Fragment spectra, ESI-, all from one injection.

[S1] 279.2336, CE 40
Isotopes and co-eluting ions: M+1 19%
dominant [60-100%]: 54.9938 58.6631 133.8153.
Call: The ion is C18H31O2-. A better scan would help confirm this. Some main peaks are unassigned, so the spectrum may be mixed. Elutes at 10.9 min.

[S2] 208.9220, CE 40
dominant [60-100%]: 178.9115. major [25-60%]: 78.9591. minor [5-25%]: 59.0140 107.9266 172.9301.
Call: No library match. Formula: undetermined. Precursor loses CH2O to 178.9115. The spectrum may be mixed. Elutes at 10.9 min.

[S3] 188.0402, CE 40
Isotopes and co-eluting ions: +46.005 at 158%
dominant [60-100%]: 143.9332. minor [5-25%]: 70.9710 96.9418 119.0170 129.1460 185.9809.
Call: Reads as inorganic or metal-containing ion. Estimated probability 0.65. Elutes at 10.8 min.

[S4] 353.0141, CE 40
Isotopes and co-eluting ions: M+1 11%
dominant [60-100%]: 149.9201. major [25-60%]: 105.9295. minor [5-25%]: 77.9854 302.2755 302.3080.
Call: Reads as inorganic or metal-containing ion. Estimated probability 0.65. Elutes at 10.8 min.

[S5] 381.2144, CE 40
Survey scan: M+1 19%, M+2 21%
dominant [60-100%]: 59.0141 [C2H3O2-]. major [25-60%]: 302.2977. minor [5-25%]: 53.0030 [C3HO-] 54.0711 73.9142 210.0076 297.1036.
Call: Ion formula probably C17H33O9-. A better scan would help confirm this. Estimated probability 0.82. Elutes at 10.9 min.

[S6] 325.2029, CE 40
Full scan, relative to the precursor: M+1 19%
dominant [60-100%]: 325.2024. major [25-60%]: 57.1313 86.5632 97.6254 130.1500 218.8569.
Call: Ion formula probably C18H29O5-. A better scan would help confirm this. Some main peaks are unassigned, so the spectrum may be mixed. Elutes at 11.0 min.

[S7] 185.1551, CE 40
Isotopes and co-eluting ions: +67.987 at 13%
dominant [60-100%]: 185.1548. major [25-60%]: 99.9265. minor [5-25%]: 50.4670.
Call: The ion is C11H21O2-. A better scan would help confirm this. Elutes at 11.0 min.

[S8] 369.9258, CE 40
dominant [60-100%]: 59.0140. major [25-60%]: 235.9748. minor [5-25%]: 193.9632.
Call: Reads as inorganic or metal-containing ion. Estimated probability 0.80. The spectrum may be mixed. Elutes at 10.7 min.

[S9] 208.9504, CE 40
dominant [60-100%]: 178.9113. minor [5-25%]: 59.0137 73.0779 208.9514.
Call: Reads as inorganic or metal-containing ion. A better scan would help confirm this. Estimated probability 0.78. The spectrum may be mixed. Elutes at 10.8 min.

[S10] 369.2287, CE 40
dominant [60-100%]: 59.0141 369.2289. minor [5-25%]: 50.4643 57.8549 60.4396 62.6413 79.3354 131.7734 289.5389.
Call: The ion is C20H33O6-. A better scan would help confirm this. The spectrum may be mixed. Elutes at 10.9 min.

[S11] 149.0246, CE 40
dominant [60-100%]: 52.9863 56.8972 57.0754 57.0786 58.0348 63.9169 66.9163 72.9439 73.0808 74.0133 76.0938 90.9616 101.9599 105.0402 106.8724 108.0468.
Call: Ion formula probably C8H5O3-. A better scan would help confirm this. Some main peaks are unassigned, so the spectrum may be mixed. Elutes at 11.0 min.

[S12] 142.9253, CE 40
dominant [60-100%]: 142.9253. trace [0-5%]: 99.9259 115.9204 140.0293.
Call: Ion formula probably C3BrN2-. A better scan would help confirm this. Elutes at 10.9 min.

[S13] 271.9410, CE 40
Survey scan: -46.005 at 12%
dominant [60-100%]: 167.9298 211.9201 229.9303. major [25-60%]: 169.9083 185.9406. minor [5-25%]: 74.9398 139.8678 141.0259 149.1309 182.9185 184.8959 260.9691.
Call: Reads as inorganic or metal-containing ion. Estimated probability 0.80. Elutes at 10.8 min.

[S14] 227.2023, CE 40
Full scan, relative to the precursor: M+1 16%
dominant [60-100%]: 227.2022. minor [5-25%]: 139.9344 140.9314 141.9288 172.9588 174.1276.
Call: The ion is C14H27O2-. Elutes at 10.9 min.

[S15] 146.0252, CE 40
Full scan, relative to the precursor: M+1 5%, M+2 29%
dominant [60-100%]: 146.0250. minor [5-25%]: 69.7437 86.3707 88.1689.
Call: Ion formula probably C8H4NO2-. A better scan would help confirm this. Elutes at 10.8 min.

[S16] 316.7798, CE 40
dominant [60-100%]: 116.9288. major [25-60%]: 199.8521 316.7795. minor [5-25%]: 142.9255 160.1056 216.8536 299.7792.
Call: Reads as inorganic or metal-containing ion. Estimated probability 0.80. Elutes at 10.9 min.

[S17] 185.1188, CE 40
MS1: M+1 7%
dominant [60-100%]: 185.1187 [C10H17O3- (precursor)]. major [25-60%]: 141.1288 [C9H17O-]. minor [5-25%]: 55.9190 71.0501 [C4H7O-] 76.9069 99.9258.
Call: Likely formula C10H18O3 ([M-H]-, ion C10H17O3-). Estimated probability 0.82. Elutes at 10.8 min.
Possible structures for C10H18O3 [M-H]- (probability): 3-oxodecanoic acid, CCCCCCCC(=O)CC(=O)O (24%) | 2,6-dimethyl-3-oxooctanoic acid, CCC(C)CCC(=O)C(C)C(=O)O (6%) | 4-Oxodecanoic acid, CCCCCCC(=O)CCC(=O)O (5%) | not listed (65%)

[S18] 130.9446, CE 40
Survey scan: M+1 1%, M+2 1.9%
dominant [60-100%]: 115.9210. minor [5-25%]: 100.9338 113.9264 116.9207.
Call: Reads as inorganic or metal-containing ion. Estimated probability 0.80. Elutes at 10.7 min.

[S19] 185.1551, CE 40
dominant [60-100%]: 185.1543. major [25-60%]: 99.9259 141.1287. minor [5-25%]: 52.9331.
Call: Likely formula C11H22O2 ([M-H]-, ion C11H21O2-). The spectrum may be mixed. Elutes at 10.8 min.

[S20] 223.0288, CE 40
dominant [60-100%]: 223.0294 [C7H11O6S- (precursor)]. minor [5-25%]: 74.9907 [C2H3OS-] 93.0011 [C2H5O2S-] 149.0094 [C4H5O6-]. trace [0-5%]: 60.9717 149.1349.
Call: Ion formula probably C7H11O6S-. Estimated probability 0.87. Elutes at 10.9 min.

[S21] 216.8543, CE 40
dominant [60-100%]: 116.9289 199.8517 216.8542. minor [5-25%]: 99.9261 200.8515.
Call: Reads as inorganic or metal-containing ion. Estimated probability 0.80. Elutes at 10.8 min.

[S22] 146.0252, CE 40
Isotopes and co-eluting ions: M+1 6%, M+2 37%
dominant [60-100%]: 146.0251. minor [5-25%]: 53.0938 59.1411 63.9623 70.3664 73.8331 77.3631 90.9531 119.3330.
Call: Ion formula probably C8H4NO2-. A better scan would help confirm this. Elutes at 10.7 min.

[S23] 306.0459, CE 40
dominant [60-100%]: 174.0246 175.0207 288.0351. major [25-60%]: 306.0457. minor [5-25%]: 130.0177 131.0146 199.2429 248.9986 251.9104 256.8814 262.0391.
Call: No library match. Tentative formulas, best first: C14H10ClFN3O2- (score 0.18, explains 72%). Precursor loses H2O to 288.0351. Elutes at 10.9 min.

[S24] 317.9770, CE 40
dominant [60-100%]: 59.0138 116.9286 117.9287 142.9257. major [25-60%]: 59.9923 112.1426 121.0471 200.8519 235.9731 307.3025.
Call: Reads as inorganic or metal-containing ion. Estimated probability 0.80. Elutes at 10.8 min.

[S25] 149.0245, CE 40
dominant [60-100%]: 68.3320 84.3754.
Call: Ion formula probably C8H5O3-. A better scan would help confirm this. Some main peaks are unassigned, so the spectrum may be mixed. Elutes at 10.8 min.

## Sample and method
Sample origin: Mus musculus
MS platform: Thermo Q Exactive HF hybrid Orbitrap
Preparation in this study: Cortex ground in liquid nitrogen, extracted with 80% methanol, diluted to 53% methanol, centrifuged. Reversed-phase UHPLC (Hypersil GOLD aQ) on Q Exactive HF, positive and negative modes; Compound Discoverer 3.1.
Sample: material: anterior cingulate cortex; genotype: FMR1 knockout; treatment: KO
Title: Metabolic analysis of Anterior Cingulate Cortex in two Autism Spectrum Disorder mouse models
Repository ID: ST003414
